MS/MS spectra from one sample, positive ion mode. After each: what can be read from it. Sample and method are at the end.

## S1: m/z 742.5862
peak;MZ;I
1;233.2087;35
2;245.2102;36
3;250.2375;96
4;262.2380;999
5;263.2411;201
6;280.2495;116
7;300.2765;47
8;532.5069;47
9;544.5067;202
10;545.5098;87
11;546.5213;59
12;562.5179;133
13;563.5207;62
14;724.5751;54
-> Tentatively the lipid HexCer 36:2;O3 (C42H79NO9, [M+H]+). Observed at 8.8 min.
Fragment ions: 262.2380: C14H32NO3+; 532.5069: C35H66NO2+; 544.5067: C36H66NO2+; 546.5213: C36H68NO2+; 562.5179: C36H68NO3+; 724.5751: C42H78NO8+ (loss of H2O)

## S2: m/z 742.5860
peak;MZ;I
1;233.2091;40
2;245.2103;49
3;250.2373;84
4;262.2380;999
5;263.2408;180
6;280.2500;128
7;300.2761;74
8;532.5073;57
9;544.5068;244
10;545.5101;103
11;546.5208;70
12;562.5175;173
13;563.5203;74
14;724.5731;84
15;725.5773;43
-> Tentatively the lipid HexCer 36:2;O3 (C42H79NO9, [M+H]+). Observed at 8.8 min.
Fragment ions: 233.2091: C13H29O3+; 245.2103: C14H29O3+; 262.2380: C14H32NO3+; 532.5073: C35H66NO2+; 544.5068: C36H66NO2+; 546.5208: C36H68NO2+; 562.5175: C36H68NO3+; 724.5731: C42H78NO8+ (loss of H2O)

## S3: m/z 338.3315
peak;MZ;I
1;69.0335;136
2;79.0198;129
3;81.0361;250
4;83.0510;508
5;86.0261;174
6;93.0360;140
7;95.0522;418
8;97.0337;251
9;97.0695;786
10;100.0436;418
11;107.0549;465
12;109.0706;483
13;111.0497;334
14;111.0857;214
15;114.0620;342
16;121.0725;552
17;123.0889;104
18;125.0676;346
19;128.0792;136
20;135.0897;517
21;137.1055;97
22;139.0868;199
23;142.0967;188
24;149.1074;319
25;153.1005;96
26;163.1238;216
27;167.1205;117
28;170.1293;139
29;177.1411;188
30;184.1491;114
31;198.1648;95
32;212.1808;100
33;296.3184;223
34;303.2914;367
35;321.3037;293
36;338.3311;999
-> Mass differences fit NH3 to 321.3037, H2O + NH3 to 303.2914, C2H2O to 296.3184. No confident formula. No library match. Observed at 8.1 min.

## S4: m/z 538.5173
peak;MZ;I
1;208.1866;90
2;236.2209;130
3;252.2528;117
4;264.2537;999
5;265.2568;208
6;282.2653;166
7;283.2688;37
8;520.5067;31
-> Ranked ion formulas (unconfirmed): C36H64N3+ 0.08. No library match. Observed at 9.7 min.

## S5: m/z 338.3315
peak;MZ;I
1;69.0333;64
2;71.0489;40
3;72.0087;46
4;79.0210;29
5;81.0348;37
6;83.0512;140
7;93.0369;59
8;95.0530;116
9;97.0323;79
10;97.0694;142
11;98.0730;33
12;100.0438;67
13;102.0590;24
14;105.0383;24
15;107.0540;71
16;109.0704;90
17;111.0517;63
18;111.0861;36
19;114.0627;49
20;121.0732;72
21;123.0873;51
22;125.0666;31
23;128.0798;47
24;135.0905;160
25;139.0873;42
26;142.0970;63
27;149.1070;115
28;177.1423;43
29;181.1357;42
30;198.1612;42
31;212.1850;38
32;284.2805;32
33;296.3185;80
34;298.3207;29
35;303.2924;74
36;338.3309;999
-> Mass differences fit H2O + NH3 to 303.2924, C2H2O to 296.3185. No confident formula. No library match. Observed at 8.1 min.

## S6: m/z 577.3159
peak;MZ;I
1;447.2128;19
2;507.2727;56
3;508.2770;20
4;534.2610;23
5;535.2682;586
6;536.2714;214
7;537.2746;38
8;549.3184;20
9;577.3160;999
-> Ranked ion formulas (unconfirmed): C33H46NaO7+ 0.11. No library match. Observed at 8.5 min.

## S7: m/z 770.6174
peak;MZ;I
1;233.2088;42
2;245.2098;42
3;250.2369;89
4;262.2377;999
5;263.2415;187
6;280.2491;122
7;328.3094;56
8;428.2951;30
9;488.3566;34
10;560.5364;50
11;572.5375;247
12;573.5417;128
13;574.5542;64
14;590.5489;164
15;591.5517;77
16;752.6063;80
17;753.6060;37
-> Tentatively the lipid HexCer 38:2;O3 (C44H83NO9, [M+H]+). Observed at 9.4 min.
Fragment ions: 245.2098: C14H29O3+; 262.2377: C14H32NO3+; 560.5364: C37H70NO2+; 572.5375: C38H70NO2+; 574.5542: C38H72NO2+; 590.5489: C38H72NO3+; 752.6063: C44H82NO8+ (loss of H2O)

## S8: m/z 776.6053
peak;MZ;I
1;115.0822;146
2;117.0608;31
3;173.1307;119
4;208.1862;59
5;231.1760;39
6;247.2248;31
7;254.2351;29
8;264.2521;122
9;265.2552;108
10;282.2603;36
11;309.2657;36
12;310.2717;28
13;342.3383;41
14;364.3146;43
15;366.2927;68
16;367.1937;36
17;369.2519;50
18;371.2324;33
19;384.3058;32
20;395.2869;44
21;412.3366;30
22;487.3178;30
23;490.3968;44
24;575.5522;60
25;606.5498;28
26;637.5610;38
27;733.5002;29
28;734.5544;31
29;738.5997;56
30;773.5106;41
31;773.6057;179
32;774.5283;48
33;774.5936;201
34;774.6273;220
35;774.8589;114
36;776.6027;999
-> Mass differences fit C3H6 to 734.5544. No confident formula. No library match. Observed at 9.8 min.

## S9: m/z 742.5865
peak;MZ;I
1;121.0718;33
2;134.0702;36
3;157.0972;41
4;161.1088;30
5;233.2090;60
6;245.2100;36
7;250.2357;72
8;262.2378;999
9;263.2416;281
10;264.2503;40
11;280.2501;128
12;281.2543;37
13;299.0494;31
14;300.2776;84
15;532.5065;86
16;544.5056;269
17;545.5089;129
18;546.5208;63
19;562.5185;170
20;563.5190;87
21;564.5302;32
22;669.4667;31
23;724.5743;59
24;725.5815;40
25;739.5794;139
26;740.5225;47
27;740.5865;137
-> Best ion formula, uncertain: C42H80NO9+. Observed at 8.9 min.
Fragment ions: 233.2090: C13H29O3+; 262.2378: C14H32NO3+; 532.5065: C35H66NO2+; 546.5208: C36H68NO2+; 562.5185: C36H68NO3+; 563.5190: C40H67O+; 724.5743: C42H78NO8+ (loss of H2O)

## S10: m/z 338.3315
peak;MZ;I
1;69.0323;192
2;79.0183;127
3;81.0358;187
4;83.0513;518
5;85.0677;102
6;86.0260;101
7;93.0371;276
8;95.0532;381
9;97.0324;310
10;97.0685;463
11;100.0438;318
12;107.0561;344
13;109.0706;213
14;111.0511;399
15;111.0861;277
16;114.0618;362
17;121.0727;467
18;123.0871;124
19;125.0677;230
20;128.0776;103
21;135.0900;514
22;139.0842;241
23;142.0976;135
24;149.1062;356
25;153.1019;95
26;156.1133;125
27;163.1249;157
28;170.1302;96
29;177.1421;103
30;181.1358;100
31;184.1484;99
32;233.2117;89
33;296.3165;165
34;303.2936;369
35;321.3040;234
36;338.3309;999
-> Mass differences fit C2H2O to 296.3165. No confident formula. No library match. Observed at 8.1 min.

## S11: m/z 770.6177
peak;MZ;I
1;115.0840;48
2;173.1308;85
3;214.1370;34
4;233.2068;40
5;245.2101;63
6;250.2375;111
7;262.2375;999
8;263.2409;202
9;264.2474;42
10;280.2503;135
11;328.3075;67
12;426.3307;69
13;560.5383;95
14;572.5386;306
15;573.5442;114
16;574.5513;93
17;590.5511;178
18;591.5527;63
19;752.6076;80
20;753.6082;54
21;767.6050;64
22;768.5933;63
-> Tentatively the lipid HexCer 38:2;O3 (C44H83NO9, [M+H]+). Observed at 9.5 min.
Fragment ions: 173.1308: C13H17+; 245.2101: C14H29O3+; 262.2375: C14H32NO3+; 560.5383: C37H70NO2+; 572.5386: C38H70NO2+; 574.5513: C38H72NO2+; 590.5511: C38H72NO3+; 752.6076: C44H82NO8+ (loss of H2O)

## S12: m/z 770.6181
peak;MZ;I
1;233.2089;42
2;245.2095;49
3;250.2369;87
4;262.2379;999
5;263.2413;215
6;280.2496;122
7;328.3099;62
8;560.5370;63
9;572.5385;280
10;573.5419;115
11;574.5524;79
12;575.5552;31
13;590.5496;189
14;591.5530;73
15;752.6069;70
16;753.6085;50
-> Tentatively the lipid HexCer 38:2;O3 (C44H83NO9, [M+H]+). Observed at 9.4 min.
Fragment ions: 233.2089: C13H29O3+; 245.2095: C14H29O3+; 262.2379: C14H32NO3+; 560.5370: C37H70NO2+; 572.5385: C38H70NO2+; 574.5524: C38H72NO2+; 590.5496: C38H72NO3+; 752.6069: C44H82NO8+ (loss of H2O)

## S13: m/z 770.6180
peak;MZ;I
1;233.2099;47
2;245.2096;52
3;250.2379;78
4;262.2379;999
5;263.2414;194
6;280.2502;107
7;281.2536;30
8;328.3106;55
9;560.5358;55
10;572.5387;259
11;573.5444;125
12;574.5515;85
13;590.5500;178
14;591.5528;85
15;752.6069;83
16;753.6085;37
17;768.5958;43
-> Tentatively the lipid HexCer 38:2;O3 (C44H83NO9, [M+H]+). Observed at 9.4 min.
Fragment ions: 233.2099: C13H29O3+; 245.2096: C14H29O3+; 262.2379: C14H32NO3+; 560.5358: C37H70NO2+; 572.5387: C38H70NO2+; 574.5515: C38H72NO2+; 590.5500: C38H72NO3+; 752.6069: C44H82NO8+ (loss of H2O)

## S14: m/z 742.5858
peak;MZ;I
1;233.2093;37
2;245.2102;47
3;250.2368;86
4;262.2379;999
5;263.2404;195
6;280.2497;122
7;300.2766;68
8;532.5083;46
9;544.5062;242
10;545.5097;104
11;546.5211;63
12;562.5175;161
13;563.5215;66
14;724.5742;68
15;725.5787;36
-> Tentatively the lipid HexCer 36:2;O3 (C42H79NO9, [M+H]+). Observed at 8.9 min.
Fragment ions: 245.2102: C14H29O3+; 262.2379: C14H32NO3+; 532.5083: C35H66NO2+; 544.5062: C36H66NO2+; 546.5211: C36H68NO2+; 562.5175: C36H68NO3+; 724.5742: C42H78NO8+ (loss of H2O)

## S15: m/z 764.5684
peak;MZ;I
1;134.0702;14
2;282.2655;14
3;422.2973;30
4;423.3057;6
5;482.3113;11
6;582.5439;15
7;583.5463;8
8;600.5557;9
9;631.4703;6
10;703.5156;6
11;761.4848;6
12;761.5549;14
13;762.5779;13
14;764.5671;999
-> Tentatively the lipid HexCer 36:2;O3 (C42H79NO9, [M+Na]+). This ion alone may not settle the call. Observed at 8.8 min.
Fragment ions: 423.3057: C23H44NaO5+; 582.5439: C36H72NO4+; 600.5557: C36H74NO5+; 703.5156: C40H72NaO8+ (loss of C2H7NO); 764.5671: C42H79NNaO9+ precursor

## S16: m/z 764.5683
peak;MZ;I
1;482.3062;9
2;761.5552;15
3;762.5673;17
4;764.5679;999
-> Best ion formula, uncertain: C42H79NNaO9+. This ion alone may not settle the call. Observed at 8.9 min.

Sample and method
Species: Rivulariaceae (cyanobacteria)
Acquired on: maXis
Method: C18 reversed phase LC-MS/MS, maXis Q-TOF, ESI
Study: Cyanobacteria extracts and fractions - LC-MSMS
